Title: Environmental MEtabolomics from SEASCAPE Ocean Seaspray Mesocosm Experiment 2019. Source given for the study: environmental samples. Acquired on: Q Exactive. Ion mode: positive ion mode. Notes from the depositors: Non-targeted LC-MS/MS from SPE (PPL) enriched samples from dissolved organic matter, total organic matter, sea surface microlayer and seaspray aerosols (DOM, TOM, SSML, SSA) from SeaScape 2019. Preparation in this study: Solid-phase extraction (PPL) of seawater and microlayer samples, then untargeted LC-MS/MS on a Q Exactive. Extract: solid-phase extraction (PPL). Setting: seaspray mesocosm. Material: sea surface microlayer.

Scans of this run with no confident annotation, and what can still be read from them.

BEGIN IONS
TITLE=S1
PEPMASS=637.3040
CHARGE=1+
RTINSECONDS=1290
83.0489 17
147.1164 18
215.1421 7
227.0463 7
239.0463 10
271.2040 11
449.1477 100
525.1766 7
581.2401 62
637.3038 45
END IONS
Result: Best ion formula, uncertain: C33H51O8P2+. Confidence 0.61.
Structure candidates for C33H50O8P2 [M+H]+, most likely first: CC(C)(C)c1ccc(OP2(=O)OCC3(CO2)COP(=O)(Oc2ccc(C(C)(C)C)cc2C(C)(C)C)OC3)c(C(C)(C)C)c1, p=41%; none of these, p=59%
Fragment ions: 637.3038 C33H51O8P2+ precursor; 581.2401 C29H43O8P2+; 449.1477 C19H31O8P2+; 271.2040 C19H27O+; 239.0463 C11H12O4P+; 227.0463 C10H12O4P+; 215.1421 C15H19O+; 147.1164 C11H15+; 83.0489 C5H7O+

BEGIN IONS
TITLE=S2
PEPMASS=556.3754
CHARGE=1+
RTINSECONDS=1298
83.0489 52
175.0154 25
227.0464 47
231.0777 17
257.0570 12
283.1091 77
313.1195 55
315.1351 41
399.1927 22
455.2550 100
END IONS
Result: Ranked ion formulas (unconfirmed): C30H55NO6P+ 0.70. If right, neutral C30H54NO6P, [M+H]+. Assuming C30H55NO6P+: peaks explained: 455.2550 C24H40O6P+, 399.1927 C20H32O6P+, 315.1351 C15H24O5P+, 313.1195 C15H22O5P+, 283.1091 C14H20O4P+, 257.0570 C11H14O5P+, 231.0777 C10H16O4P+, 227.0464 C10H12O4P+, 175.0154 C6H8O4P+, 83.0489 C5H7O+.

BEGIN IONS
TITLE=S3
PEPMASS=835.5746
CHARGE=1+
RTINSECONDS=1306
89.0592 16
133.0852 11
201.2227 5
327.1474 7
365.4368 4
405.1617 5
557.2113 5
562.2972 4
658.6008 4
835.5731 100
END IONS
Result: By mass alone: 133.0852 C6H13O3+, 89.0592 C4H9O2+. Commonly read as 133.0852 (polyethylene glycol unit), 89.0592 (polyethylene glycol unit), though other structures fit.

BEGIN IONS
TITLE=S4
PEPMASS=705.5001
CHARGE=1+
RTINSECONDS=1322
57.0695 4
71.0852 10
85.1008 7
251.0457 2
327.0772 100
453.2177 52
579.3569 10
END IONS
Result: Best ion formula, uncertain: C45H70O4P+. Likely class: Organic phosphoric acids and derivatives. Confidence 0.67.
Structure candidates for C45H69O4P [M+H]+, most likely first: tris(2-nonylphenyl) phosphate, CCCCCCCCCc1ccccc1OP(=O)(Oc1ccccc1CCCCCCCCC)Oc1ccccc1CCCCCCCCC, p=9%; tris[2-(7-methyloctyl)phenyl] phosphate, CC(C)CCCCCCc1ccccc1OP(=O)(Oc1ccccc1CCCCCCC(C)C)Oc1ccccc1CCCCCCC(C)C, p=7%; tris(4-nonylphenyl) phosphate, CCCCCCCCCc1ccc(OP(=O)(Oc2ccc(CCCCCCCCC)cc2)Oc2ccc(CCCCCCCCC)cc2)cc1, p=7%; CCCCCCC(C)(C)c1ccc(OP(=O)(Oc2ccc(C(C)(C)CCCCCC)cc2)Oc2ccc(C(C)(C)CCCCCC)cc2)cc1 (in silico), p=4%; none of these, p=73%
Fragment ions: 579.3569 C36H52O4P+; 453.2177 C27H34O4P+; 327.0772 C18H16O4P+; 85.1008 C6H13+; 71.0852 C5H11+; 57.0695 C4H9+

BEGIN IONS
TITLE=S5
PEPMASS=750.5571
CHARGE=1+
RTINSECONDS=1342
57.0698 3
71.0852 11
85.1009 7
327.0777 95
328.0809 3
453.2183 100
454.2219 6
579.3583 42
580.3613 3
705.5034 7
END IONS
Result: By mass alone: 85.1009 C6H13+, 71.0852 C5H11+. Ranked ion formulas (unconfirmed): C47H77NO4P+ 0.21.

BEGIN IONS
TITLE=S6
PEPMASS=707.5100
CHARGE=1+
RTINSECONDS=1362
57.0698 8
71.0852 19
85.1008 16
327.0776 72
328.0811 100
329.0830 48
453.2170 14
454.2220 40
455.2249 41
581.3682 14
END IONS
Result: By mass alone: 85.1008 C6H13+, 71.0852 C5H11+, 57.0698 C4H9+.

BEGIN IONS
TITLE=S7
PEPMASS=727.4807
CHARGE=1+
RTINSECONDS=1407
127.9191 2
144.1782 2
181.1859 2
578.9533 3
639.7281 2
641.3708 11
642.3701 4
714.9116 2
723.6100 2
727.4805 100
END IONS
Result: Best ion formula, uncertain: C45H69NaO4P+. This ion alone may not settle the call.

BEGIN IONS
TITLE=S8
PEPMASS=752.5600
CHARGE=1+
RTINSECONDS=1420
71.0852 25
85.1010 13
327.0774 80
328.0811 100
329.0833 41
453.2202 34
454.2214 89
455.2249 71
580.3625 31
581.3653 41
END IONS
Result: By mass alone: 85.1010 C6H13+, 71.0852 C5H11+.
